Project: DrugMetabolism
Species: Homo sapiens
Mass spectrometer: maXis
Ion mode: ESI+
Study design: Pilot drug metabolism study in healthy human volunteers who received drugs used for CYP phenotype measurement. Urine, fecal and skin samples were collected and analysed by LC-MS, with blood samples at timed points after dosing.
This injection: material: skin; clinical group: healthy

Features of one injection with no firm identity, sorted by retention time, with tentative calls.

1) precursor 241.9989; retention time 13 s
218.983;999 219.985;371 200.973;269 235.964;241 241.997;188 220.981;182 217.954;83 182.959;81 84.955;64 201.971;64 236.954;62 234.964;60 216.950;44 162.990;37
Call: Likely inorganic or metal-containing ion.

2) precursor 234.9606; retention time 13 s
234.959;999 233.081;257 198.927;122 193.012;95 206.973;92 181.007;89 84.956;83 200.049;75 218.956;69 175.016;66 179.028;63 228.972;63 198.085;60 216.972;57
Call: Best ion formula, uncertain: C7H8BrO4+. A better scan would help confirm this.

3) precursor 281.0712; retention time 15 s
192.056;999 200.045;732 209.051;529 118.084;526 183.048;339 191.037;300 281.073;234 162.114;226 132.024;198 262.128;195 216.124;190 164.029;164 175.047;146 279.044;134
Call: Tentative formulas, best first: C11H13N4O3S+ (65% of fragment height). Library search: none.

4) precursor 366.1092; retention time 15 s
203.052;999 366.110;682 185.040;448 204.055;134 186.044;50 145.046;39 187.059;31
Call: Tentative formulas, best first: C19H16N3O5+ (100% of fragment height). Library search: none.

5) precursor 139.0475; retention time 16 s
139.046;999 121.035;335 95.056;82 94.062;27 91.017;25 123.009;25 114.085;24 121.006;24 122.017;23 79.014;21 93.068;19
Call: Ion formula C4H8N2NaO2+; adduct and structure open. A better scan would help confirm this.
Peak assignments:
  79.014 C3H4NaO+ loss of CH4N2O
  95.056 C3H8N2Na+ loss of CO2
  121.035 C4H6N2NaO+ loss of H2O
  139.046 C4H8N2NaO2+ (precursor)

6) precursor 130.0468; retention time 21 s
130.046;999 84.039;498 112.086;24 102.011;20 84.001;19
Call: Ion formula C3H9NNaO3+; adduct and structure open. A better scan would help confirm this.

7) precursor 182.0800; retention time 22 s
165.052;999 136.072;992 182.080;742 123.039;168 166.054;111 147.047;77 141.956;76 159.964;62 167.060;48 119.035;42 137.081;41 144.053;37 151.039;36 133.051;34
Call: Ion formula C9H12NO3+; adduct and structure open. A better scan would help confirm this.

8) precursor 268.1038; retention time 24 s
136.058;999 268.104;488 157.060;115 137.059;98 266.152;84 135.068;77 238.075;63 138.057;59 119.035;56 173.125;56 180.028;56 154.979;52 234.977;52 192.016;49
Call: Ion C10H14N5O4+, likely [M+H]+ of C10H13N5O4; structure open. Class: Purine nucleosides.
Peak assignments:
  119.035 C5H3N4+
  157.060 C6H9N2O3+
  268.104 C10H14N5O4+ (precursor)
Structure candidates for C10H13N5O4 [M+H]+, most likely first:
  0.17 Adenosine, Nc1ncnc2c1ncn2C1OC(CO)C(O)C1O
  0.83 something else

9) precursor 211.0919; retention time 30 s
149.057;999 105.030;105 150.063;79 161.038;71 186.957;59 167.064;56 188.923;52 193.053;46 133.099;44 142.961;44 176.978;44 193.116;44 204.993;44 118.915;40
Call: Best ion formula, uncertain: C9H16NaO4+. A better scan would help confirm this.
Peak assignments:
  105.030 C5H6NaO+
  149.057 C7H10NaO2+ loss of C2H6O2

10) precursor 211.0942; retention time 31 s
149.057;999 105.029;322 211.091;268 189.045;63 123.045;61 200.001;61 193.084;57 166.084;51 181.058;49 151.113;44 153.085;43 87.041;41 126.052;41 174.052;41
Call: Ion formula C11H15O4+; adduct and structure open. A better scan would help confirm this. Some main peaks are unassigned, so the spectrum may be mixed.

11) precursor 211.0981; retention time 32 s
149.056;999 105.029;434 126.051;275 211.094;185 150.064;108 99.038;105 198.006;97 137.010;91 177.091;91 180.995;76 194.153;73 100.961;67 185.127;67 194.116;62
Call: Ion formula C11H15O4+; adduct and structure open. A better scan would help confirm this. Some main peaks are unassigned, so the spectrum may be mixed.

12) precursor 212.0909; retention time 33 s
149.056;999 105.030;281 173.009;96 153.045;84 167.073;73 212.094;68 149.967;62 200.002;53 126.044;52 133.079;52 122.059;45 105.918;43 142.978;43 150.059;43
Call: Best ion formula, uncertain: C10H14NO4+. A better scan would help confirm this. Some main peaks are unassigned, so the spectrum may be mixed.

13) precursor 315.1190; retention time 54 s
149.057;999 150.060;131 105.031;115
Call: Best ion formula, uncertain: C18H19O5+. A better scan would help confirm this. Some main peaks are unassigned, so the spectrum may be mixed.

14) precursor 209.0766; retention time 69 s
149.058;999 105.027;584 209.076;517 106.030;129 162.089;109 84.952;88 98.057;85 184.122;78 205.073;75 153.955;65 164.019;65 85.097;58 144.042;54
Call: Best ion formula, uncertain: C9H14NaO4+. A better scan would help confirm this.
Peak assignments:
  149.058 C7H10NaO2+ loss of C2H4O2
  209.076 C9H14NaO4+ (precursor)

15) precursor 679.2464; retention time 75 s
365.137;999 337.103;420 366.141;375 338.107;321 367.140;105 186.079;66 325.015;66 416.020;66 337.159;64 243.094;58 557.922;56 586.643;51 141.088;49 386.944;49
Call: Best ion formula, uncertain: C35H35N8O5S+. A better scan would help confirm this.
Peak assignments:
  186.079 C6H12N5S+
Structure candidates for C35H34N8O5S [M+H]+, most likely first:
  0.09 [C-]#[N+]C(=Cc1cc2c(s1)-c1ccc(N(C)CCOC(=O)NCc3ccc(COc4nc(N)nc5nc[nH]c45)cc3)cc1C2(C)C)C(=O)OC
  0.04 COC(=O)C(C#N)=Cc1cc2c(s1)-c1ccc(N(C)CCOC(=O)NCc3ccc(COc4nc(N)nc5nc[nH]c45)cc3)cc1C2(C)C
  0.87 something else

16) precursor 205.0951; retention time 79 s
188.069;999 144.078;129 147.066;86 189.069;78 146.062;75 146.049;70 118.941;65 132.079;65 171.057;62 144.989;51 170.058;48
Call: [M+H]+ of C11H12N2O2; best candidate, uncertain: Tryptophan, NC(Cc1c[nH]c2ccccc12)C(=O)O. A better scan would help confirm this.
Peak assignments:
  132.079 C9H10N+ loss of C2H3NO2
  170.058 C11H8NO+ loss of H2O + NH3
  188.069 C11H10NO2+ loss of NH3
Structure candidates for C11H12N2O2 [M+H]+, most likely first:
  0.64 Tryptophan, NC(Cc1c[nH]c2ccccc12)C(=O)O
  0.36 something else

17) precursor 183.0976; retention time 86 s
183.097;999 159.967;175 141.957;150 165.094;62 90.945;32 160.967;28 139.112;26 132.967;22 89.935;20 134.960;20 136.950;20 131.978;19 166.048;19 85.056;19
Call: Likely inorganic or metal-containing ion. A better scan would help confirm this.

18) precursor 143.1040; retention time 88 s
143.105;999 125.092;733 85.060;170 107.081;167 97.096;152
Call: Best ion formula, uncertain: C6H16NaO2+. This ion alone may not settle the call.
Peak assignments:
  125.092 C6H14NaO+ loss of H2O
  143.105 C6H16NaO2+ (precursor)

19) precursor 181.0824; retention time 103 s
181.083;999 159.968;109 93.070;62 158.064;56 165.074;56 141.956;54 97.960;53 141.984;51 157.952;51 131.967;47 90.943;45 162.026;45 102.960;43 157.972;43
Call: Likely inorganic or metal-containing ion. A better scan would help confirm this.

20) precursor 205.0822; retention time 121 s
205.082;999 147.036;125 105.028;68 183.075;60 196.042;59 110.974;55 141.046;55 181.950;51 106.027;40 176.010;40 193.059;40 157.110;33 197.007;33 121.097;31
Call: Best ion formula, uncertain: C10H14NaO3+. A better scan would help confirm this.

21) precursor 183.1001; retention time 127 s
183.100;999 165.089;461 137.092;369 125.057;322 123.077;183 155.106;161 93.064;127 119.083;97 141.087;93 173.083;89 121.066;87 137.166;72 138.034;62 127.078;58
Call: Best ion formula, uncertain: C10H15O3+.

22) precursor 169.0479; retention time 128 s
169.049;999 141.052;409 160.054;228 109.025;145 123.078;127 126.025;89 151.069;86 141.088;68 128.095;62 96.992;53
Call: Ion formula C8H9O4+; adduct and structure open. A better scan would help confirm this.

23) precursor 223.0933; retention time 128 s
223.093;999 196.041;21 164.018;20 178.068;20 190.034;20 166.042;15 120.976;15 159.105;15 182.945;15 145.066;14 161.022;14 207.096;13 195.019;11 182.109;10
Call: Best ion formula, uncertain: C10H16NaO4+. A better scan would help confirm this.

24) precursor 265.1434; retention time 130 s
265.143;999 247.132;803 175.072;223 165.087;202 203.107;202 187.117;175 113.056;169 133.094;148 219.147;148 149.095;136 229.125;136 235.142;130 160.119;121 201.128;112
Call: Ion C15H21O4+, likely [M+H]+ of C15H20O4; structure open.

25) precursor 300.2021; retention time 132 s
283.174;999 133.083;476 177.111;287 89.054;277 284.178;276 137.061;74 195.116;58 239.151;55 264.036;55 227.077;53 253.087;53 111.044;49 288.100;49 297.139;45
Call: Best ion formula, uncertain: C12H30NO7+. This ion alone may not settle the call. Some main peaks are unassigned, so the spectrum may be mixed.

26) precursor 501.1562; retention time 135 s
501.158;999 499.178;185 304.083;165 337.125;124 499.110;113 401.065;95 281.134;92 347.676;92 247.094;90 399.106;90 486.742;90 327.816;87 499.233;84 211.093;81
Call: Best ion formula, uncertain: C20H30NaO13+. A better scan would help confirm this.

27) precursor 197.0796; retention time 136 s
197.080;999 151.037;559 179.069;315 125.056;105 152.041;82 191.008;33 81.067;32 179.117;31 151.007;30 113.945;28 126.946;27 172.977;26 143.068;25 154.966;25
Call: [M+H]+ of C10H12O4; best candidate, uncertain: beta-Hydroxypropiovanillone, COc1cc(C(=O)CCO)ccc1O. Class: Organooxygen compounds. A better scan would help confirm this.
Peak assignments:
  151.037 C8H7O3+ loss of C2H6O
  179.069 C10H11O3+ loss of H2O
  197.080 C10H13O4+ (precursor)
Structure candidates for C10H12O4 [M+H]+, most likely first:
  0.54 beta-Hydroxypropiovanillone, COc1cc(C(=O)CCO)ccc1O
  0.03 3-hydroxy-1-(3-hydroxy-4-methoxyphenyl)propan-1-one, COc1ccc(C(=O)CCO)cc1O
  0.43 something else

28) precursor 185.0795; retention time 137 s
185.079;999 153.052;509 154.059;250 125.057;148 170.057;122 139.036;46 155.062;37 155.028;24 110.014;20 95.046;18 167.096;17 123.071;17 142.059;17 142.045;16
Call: Ion formula C9H13O4+; adduct and structure open. A better scan would help confirm this.

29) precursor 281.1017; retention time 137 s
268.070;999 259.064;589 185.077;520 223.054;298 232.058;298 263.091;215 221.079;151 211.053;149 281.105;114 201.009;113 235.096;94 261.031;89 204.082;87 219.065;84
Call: Best ion formula, uncertain: C14H17O6+. May be an in-source fragment. Some main peaks are unassigned, so the spectrum may be mixed.
